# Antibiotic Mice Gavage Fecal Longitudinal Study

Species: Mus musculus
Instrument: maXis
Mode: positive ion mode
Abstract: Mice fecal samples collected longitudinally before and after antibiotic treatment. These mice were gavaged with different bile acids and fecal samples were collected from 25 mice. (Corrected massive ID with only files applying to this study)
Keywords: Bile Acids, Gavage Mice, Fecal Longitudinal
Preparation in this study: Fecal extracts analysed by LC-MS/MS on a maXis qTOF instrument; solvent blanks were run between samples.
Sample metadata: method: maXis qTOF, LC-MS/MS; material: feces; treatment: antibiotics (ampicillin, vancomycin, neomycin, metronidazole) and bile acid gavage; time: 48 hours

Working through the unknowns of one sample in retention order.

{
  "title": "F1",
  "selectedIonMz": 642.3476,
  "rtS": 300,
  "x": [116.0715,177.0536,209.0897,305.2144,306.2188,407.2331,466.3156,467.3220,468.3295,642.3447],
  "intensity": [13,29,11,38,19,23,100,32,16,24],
  "ion": ["C5H10NO2+","C10H9O3+","","C22H27N+•","","","C26H44NO6+","C23H47O9+","C26H46NO6+","C32H52NO12+ (precursor)"]
}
Likely formula C32H51NO12 ([M+H]+, ion C32H52NO12+). A better scan would help confirm this. Confidence 0.75.
Possible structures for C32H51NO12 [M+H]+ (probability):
12% C[N+](C)(C)CC(CC(=O)[O-])OC(=O)CCCCCCCCCCCCc1cc(O)cc(OC2OC(C(=O)O)C(O)C(O)C2O)c1 (in silico)
88% not listed

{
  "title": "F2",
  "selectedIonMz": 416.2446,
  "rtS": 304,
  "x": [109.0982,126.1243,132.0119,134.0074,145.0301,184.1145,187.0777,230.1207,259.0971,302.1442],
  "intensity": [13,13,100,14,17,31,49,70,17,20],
  "ion": ["","","","","","C10H18NS+","C9H15O2S+","C11H20NO2S+","",""]
}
Tentative composition C21H38NO5S+. A better scan would help confirm this. Confidence 0.74.

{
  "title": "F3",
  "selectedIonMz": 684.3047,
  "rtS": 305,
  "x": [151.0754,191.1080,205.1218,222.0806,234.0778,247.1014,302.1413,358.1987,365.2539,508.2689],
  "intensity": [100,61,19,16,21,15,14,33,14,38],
  "ion": ["C9H11O2+","","C13H17O2+","","C9H16NO4S+","C14H17NOS+•","C14H24NO4S+","","C18H37O7+",""]
}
Tentative composition C33H50NO12S+. Confidence 0.68.
Possible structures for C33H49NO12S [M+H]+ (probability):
12% CC(=CCCC1(C)CCc2cc(OC3OC(C(=O)O)C(O)C(O)C3O)c(C)c(C)c2O1)CCC=C(C)CCC(=O)NCCS(=O)(=O)O (in silico)
88% not listed

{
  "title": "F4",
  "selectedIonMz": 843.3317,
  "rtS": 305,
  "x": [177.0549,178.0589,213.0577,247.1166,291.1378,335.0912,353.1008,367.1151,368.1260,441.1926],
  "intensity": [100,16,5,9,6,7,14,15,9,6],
  "ion": ["C10H9O3+","","","C11H19O6+","C20H19O2+","","C20H17O6+","","C24H18NO3+",""]
}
Tentative composition C45H51N2O14+. Confidence 0.53.

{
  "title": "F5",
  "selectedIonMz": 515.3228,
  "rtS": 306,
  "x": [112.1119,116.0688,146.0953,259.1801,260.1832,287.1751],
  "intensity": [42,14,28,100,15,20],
  "ion": ["C7H14N+","","C10H12N+","C16H23N2O+","","C17H23N2O2+"]
}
Likely formula C28H42N4O5 ([M+H]+, ion C28H43N4O5+). Class: Carboxylic acids and derivatives. Confidence 0.84.

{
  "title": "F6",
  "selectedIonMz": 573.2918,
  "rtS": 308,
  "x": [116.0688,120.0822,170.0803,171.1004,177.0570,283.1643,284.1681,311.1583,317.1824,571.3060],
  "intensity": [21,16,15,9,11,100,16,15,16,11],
  "ion": ["","","C8H12NO3+","C9H15O3+","C13H7N+•","C14H23N2O4+","","C15H23N2O5+","C13H25N4O5+",""]
}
Tentative composition C29H41N4O8+. A better scan would help confirm this. Confidence 0.75.

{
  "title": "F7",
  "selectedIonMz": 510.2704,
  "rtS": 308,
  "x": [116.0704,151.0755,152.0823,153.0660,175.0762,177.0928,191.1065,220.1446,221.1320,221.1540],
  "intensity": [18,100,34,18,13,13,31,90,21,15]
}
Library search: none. No confident formula. Small ions: 116.0704 C5H10NO2+.

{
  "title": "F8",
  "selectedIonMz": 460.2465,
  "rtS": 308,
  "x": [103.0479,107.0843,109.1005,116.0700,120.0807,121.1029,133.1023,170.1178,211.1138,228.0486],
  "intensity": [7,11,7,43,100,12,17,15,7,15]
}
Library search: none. No confident formula. Small ions: 170.1178 C9H16NO2+, 120.0807 C8H10N+, 116.0700 C5H10NO2+, 109.1005 C8H13+.

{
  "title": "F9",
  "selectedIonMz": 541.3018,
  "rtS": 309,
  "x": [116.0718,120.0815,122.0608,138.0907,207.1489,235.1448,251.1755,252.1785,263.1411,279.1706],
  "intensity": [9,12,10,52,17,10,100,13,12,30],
  "ion": ["","C8H10N+","C7H8NO+","C8H12NO+","C12H19N2O+","C13H19N2O2+","C14H23N2O2+","","","C15H23N2O3+"]
}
Likely formula C29H40N4O6 ([M+H]+, ion C29H41N4O6+). Confidence 0.72.

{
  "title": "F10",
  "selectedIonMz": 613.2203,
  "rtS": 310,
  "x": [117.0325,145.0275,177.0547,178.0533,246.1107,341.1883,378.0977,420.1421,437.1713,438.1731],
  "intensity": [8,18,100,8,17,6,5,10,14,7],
  "ion": ["C8H5O+","C9H5O2+","C10H9O3+","","C14H16NO3+","C25H25O+","C21H16NO6+","C24H22NO6+","",""]
}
Tentative composition C34H33N2O9+. Confidence 0.63.

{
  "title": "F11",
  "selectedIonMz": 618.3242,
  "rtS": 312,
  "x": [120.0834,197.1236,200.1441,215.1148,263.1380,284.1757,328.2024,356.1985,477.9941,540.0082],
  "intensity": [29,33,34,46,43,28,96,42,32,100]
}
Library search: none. No confident formula.

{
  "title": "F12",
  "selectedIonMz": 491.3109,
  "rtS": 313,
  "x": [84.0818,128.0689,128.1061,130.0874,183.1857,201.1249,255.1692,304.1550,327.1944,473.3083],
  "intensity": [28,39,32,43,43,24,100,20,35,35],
  "ion": ["","","C7H14NO+","","C11H23N2+","","C13H23N2O3+","C17H22NO4+","C21H27O3+",""]
}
Tentative composition C27H43N2O6+. A better scan would help confirm this. Confidence 0.79.
Possible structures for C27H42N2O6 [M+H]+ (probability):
15% CC12CCC(=O)C=C1CCC1C2C(O)CC2(C)C1CCC2(O)C(=O)COC(=O)C(N)CCCCN
85% not listed

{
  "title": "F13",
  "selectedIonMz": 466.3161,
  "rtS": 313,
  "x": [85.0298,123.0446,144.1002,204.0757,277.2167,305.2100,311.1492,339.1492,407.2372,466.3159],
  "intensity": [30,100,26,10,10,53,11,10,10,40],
  "ion": ["","C7H7O2+","","","C18H29O2+","C19H29O3+","C16H23O6+","","","C26H44NO6+ (precursor)"]
}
Tentative composition C26H44NO6+. Confidence 0.79.

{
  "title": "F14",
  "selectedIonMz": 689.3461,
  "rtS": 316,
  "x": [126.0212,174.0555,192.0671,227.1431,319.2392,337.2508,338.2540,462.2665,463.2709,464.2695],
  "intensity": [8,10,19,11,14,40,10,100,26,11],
  "ion": ["C2H8NO3S+","C10H8NO2+","C13H8N2+•","C16H19O+","","","","","",""]
}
Tentative composition C36H53N2O9S+. Confidence 0.53.
Possible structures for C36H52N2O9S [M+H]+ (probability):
16% CC(CCC(=O)NCCS(=O)(=O)O)C1CCC2C3C(O)CC4CC(OC(=O)CC5C(=O)Nc6ccccc65)CCC4(C)C3CC(O)C12C (in silico)
84% not listed

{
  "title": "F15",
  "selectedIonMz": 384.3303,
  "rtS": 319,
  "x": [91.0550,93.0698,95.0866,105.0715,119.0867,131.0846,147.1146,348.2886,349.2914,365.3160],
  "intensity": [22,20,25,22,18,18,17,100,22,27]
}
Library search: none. No confident formula. Small ions: 131.0846 C10H11+, 93.0698 C7H9+, 91.0550 C7H7+.
